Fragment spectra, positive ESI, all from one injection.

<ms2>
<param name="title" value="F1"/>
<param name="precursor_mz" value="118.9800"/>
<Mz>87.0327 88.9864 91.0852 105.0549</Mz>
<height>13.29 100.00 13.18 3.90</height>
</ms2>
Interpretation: Reads as inorganic or metal-containing ion. This scan alone may not settle the call. (p = 0.78). Retention time: 10.3 min.

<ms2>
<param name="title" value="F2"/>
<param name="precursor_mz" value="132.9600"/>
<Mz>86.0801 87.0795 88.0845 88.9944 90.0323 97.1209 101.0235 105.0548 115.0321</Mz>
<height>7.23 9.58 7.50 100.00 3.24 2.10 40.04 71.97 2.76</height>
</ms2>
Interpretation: Reads as inorganic or metal-containing ion. This scan alone may not settle the call. (p = 0.78). Retention time: 10.3 min.

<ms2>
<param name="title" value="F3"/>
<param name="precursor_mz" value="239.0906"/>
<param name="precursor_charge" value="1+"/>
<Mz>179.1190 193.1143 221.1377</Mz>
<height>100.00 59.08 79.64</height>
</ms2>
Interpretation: Best ion formula, uncertain: C12H15O5+. This scan alone may not settle the call. Much of the strong signal is not assigned to this ion. Retention time: 10.4 min.

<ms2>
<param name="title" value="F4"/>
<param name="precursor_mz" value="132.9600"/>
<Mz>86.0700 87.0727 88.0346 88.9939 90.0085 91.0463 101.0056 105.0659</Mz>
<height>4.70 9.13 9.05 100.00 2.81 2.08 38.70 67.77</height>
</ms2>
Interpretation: Reads as inorganic or metal-containing ion. This scan alone may not settle the call. (p = 0.78). Retention time: 10.4 min.

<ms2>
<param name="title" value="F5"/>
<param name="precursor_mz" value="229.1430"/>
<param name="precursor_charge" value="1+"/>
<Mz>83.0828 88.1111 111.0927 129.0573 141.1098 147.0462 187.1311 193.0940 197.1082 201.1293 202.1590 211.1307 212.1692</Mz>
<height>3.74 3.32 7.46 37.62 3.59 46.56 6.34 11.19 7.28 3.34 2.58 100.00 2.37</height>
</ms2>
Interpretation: Best ion formula, uncertain: C12H21O4+. This scan alone may not settle the call. Retention time: 10.4 min.

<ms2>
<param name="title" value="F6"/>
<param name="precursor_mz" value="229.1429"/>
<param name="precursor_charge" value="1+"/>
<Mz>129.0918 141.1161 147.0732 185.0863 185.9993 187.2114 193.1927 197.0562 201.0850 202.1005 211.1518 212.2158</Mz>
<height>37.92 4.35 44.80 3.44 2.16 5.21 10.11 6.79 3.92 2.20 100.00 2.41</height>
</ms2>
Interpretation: Best ion formula, uncertain: C12H21O4+. This scan alone may not settle the call. Much of the strong signal is not assigned to this ion. Retention time: 10.3 min.

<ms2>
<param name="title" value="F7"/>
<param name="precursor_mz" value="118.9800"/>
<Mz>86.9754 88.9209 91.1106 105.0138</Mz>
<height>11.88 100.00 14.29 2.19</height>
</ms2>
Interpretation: Reads as inorganic or metal-containing ion. This scan alone may not settle the call. (p = 0.78). Retention time: 10.4 min.

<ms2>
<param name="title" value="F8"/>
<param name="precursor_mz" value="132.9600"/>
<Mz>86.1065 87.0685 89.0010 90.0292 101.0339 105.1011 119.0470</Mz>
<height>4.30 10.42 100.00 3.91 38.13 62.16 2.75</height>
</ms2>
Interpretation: Reads as inorganic or metal-containing ion. This scan alone may not settle the call. (p = 0.78). Retention time: 10.3 min.

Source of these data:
Organism or sample type: Homo sapiens
Acquired on: LTQ Orbitrap Velos (Thermo Scientific)
Study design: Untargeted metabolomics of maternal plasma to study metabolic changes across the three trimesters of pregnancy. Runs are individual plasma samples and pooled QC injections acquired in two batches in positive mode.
Sample: material: maternal plasma
Dataset: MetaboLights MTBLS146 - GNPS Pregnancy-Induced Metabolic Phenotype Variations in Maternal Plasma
